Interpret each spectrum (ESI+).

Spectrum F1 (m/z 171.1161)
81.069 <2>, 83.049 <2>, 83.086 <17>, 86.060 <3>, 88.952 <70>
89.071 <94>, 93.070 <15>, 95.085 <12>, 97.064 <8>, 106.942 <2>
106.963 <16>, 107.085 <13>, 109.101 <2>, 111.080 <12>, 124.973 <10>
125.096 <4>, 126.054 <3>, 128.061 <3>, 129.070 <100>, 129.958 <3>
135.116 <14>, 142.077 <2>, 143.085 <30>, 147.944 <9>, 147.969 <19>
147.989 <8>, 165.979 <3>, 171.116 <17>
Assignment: Ion formula probably C13H15+. May be an in-source fragment. RT 193 s.

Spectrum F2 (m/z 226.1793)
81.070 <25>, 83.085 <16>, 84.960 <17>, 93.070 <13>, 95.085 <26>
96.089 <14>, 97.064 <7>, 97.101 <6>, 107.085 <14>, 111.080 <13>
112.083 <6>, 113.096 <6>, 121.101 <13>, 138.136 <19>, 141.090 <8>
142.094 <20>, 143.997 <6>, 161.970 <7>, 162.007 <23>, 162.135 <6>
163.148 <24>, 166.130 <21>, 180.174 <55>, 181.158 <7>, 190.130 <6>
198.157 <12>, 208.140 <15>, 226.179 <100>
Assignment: The ion is C13H24NO2+. This scan alone may not settle the call. RT 206 s.
Peaks: 81.070: C6H9+; 83.085: C6H11+; 93.070: C7H9+; 95.085: C7H11+; 97.064: C6H9O+; 97.101: C7H13+; 107.085: C8H11+; 111.080: C7H11O+; 113.096: C7H13O+; 121.101: C9H13+; 141.090: C8H13O2+ (loss of C5H11N); 163.148: C12H19+ (loss of CH5NO2); 180.174: C12H22N+ (loss of CH2O2); 181.158: C12H21O+ (loss of CH3NO); 226.179: C13H24NO2+ (precursor)

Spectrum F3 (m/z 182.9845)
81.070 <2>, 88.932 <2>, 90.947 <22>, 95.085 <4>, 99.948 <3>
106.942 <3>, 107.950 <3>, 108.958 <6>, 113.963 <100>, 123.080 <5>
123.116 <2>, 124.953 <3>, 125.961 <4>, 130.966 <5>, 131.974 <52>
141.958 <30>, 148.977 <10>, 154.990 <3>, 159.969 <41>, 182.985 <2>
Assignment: Reads as inorganic or metal-containing ion. RT 207 s.

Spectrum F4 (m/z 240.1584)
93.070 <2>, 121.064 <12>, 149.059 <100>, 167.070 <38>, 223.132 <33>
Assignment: The ion is C13H22NO3+. Much of the strong signal is not assigned to this ion. RT 207 s.

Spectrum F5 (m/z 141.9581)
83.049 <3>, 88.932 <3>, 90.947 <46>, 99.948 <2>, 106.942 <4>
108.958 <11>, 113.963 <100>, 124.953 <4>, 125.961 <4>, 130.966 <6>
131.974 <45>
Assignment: Reads as inorganic or metal-containing ion. RT 208 s.

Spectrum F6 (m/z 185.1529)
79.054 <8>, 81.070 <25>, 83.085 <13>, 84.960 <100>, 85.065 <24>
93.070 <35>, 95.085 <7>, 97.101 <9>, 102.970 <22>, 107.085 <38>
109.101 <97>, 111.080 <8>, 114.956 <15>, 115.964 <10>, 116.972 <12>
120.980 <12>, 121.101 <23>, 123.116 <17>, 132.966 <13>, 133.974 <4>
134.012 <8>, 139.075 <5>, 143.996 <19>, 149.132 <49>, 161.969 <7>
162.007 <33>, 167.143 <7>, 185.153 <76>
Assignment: C11H21O2+; most likely C11H20O2 as [M+H]+. No structure assigned. RT 209 s.
Peaks: 79.054: C6H7+; 81.070: C6H9+; 83.085: C6H11+; 85.065: C5H9O+; 93.070: C7H9+ (loss of C4H12O2); 95.085: C7H11+ (loss of C4H10O2); 97.101: C7H13+ (loss of C4H8O2); 107.085: C8H11+ (loss of C3H10O2); 109.101: C8H13+ (loss of C3H8O2); 111.080: C7H11O+ (loss of C4H10O); 121.101: C9H13+ (loss of C2H8O2); 123.116: C9H15+ (loss of C2H6O2); 149.132: C11H17+ (loss of 2 H2O); 167.143: C11H19O+ (loss of H2O); 185.153: C11H21O2+ (precursor)

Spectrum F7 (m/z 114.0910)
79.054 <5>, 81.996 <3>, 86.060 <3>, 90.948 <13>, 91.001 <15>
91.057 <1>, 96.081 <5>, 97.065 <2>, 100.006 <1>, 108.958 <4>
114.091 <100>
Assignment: The ion is C6H12NO+. RT 211 s.

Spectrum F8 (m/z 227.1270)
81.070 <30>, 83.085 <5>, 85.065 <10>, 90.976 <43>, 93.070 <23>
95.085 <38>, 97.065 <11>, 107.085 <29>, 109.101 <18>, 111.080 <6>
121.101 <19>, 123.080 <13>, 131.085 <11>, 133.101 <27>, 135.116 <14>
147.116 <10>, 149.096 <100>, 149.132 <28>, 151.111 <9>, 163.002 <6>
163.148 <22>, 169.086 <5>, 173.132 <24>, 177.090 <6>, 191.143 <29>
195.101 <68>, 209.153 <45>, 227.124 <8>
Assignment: C12H19O4+; most likely C12H18O4 as [M+H]+. No structure assigned. This scan alone may not settle the call. RT 217 s.
Peaks: 81.070: C6H9+; 83.085: C6H11+; 85.065: C5H9O+; 93.070: C7H9+; 95.085: C7H11+; 97.065: C6H9O+; 107.085: C8H11+; 109.101: C8H13+; 111.080: C7H11O+; 121.101: C9H13+; 123.080: C8H11O+; 131.085: C10H11+ (loss of C2H8O4); 133.101: C10H13+ (loss of C2H6O4); 135.116: C10H15+ (loss of C2H4O4); 147.116: C11H15+ (loss of CH4O4); 149.096: C10H13O+ (loss of C2H6O3); 149.132: C11H17+ (loss of CH2O4); 151.111: C10H15O+ (loss of C2H4O3); 169.086: C9H13O3+ (loss of C3H6O); 177.090: C11H13O2+ (loss of CH6O2); 195.101: C11H15O3+ (loss of CH4O)

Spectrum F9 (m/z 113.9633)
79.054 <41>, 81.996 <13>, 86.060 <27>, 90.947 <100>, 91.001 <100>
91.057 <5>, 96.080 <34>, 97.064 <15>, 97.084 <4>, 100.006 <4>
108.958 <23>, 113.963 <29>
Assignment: Formula: undetermined. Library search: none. RT 218 s.

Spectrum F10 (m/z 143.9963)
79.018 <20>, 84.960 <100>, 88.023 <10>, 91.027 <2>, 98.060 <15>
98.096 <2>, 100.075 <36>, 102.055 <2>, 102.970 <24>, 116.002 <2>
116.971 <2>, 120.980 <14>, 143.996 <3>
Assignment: Reads as calcium adduct ion (CaC3H6NO3+). RT 221 s.

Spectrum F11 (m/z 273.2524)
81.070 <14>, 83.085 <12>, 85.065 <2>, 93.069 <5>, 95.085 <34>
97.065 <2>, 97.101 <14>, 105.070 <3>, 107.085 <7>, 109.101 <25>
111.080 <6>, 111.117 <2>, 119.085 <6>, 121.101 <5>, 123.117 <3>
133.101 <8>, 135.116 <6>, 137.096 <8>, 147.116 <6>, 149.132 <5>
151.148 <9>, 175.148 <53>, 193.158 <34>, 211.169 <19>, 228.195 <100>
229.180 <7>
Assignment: Precursor loses C2H7N to 228.195. Low-mass fragments fit 97.101 C7H13+, 83.085 C6H11+. Ranked ion formulas (unconfirmed): C15H33N2O2+ (70% of fragment height). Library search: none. RT 224 s.

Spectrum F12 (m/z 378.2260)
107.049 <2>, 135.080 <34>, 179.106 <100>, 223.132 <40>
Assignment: Likely CC(C)(c1ccc(OCCO)cc1)c1ccc(OCCOCCO)cc1 (C21H28O5, [M+NH4]+). Class: Benzene and substituted derivatives. RT 225 s.
Peaks: 135.080: C9H11O+; 179.106: C11H15O2+ (*C(C)(C)c1ccc(OCCO)cc1); 223.132: C13H19O3+ (*C(C)(C)c1ccc(OCCOCCO)cc1)
Structure candidates for C21H28O5 [M+NH4]+, most likely first: CC(C)(c1ccc(OCCO)cc1)c1ccc(OCCOCCO)cc1, p=81%; none of these, p=19%

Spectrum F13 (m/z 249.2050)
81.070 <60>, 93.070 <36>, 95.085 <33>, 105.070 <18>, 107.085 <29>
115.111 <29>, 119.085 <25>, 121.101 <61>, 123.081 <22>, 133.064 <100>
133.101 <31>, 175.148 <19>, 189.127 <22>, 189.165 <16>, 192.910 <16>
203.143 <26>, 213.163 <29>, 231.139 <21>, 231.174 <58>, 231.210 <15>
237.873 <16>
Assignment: Ion formula probably C13H29O4+. RT 227 s.
Peaks: 81.070: C6H9+; 93.070: C7H9+; 95.085: C7H11+; 105.070: C8H9+; 107.085: C8H11+; 115.111: C7H15O+; 119.085: C9H11+; 121.101: C9H13+; 123.081: C8H11O+; 133.101: C10H13+

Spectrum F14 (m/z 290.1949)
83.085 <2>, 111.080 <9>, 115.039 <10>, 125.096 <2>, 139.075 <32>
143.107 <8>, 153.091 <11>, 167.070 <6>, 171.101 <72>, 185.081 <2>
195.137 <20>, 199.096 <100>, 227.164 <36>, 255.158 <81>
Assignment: C14H28NO5+; most likely C14H24O5 as [M+NH4]+. No structure assigned. RT 228 s.
Peaks: 111.080: C7H11O+; 115.039: C5H7O3+; 139.075: C8H11O2+; 143.107: C8H15O2+; 153.091: C9H13O2+; 171.101: C9H15O3+; 195.137: C12H19O2+ (loss of C2H9NO3); 227.164: C13H23O3+ (loss of CH5NO2); 255.158: C14H23O4+ (loss of H2O + NH3)

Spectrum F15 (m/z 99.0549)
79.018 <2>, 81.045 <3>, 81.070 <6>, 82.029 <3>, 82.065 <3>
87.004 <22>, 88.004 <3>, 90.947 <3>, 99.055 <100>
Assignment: Ion formula probably C4H7N2O+. RT 229 s.

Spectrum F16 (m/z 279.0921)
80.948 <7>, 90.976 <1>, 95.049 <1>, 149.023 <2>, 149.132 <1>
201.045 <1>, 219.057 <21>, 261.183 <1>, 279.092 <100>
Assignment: Ion formula probably C18H16OP+. RT 230 s.

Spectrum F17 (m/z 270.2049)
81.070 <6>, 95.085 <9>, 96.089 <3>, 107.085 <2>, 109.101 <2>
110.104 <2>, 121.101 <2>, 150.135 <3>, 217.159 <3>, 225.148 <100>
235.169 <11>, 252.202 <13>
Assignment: C15H28NO3+; most likely C15H24O3 as [M+NH4]+. No structure assigned. RT 232 s.
Peaks: 81.070: C6H9+; 95.085: C7H11+; 225.148: C13H21O3+ (loss of C2H7N); 235.169: C15H23O2+ (loss of H2O + NH3)

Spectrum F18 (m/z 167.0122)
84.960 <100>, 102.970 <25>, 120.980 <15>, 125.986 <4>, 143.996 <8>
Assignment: Reads as inorganic or metal-containing ion. RT 235 s.

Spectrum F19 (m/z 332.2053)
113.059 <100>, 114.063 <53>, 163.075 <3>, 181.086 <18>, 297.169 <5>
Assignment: Ion formula probably C16H30NO6+. RT 237 s.
Peaks: 113.059: C6H9O2+; 181.086: C10H13O3+; 297.169: C16H25O5+ (loss of H2O + NH3)

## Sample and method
Sample origin: Homo sapiens
Instrument: Q Exactive
Preparation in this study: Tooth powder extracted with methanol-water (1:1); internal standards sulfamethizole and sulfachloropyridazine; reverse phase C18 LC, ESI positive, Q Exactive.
Extract: methanol-water (1:1)
Clinical group: no disease reported
Method: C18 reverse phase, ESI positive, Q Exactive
Material: tooth powder
Study: phase2 1000 teeth
